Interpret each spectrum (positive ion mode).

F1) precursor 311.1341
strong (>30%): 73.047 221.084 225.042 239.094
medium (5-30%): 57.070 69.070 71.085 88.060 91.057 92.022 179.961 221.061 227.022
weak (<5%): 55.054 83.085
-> Likely siloxane background ion. (p = 0.95). It comes off at 1577 s.

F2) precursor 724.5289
strong (>30%): 71.085 [C5H11+] 85.101 [C6H13+] 585.524 [C39H69O3+]
medium (5-30%): 81.070 [C6H9+] 95.085 [C7H11+] 146.982 203.179 [C15H23+] 330.279 [C22H36NO+]
weak (<5%): 75.044 [C3H7O2+] 91.054 [C7H7+]
-> A weak lead: PE 36:3, C41H76NO8P, [M+H-H2O]+. A better scan would help confirm this. (p = 0.69). It comes off at 1579 s.

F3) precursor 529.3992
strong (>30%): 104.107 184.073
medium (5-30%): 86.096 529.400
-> Tentative formulas, best first: C32H53N2O4+ (89% of fragment height). If C32H53N2O4+: assigned ions: 104.107 C5H14NO+, 86.096 C5H12N+. It comes off at 1579 s.

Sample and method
Organism or sample type: Homo sapiens
Mass spectrometer: Orbitrap Eclipse
Study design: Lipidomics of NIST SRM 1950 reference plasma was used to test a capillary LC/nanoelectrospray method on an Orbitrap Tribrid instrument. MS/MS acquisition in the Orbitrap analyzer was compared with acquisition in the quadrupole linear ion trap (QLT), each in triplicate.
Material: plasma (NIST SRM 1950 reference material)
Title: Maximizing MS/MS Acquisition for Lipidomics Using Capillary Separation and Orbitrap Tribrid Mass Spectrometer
Tags: lipidomics, nanoLC, tribrid instrument
Repository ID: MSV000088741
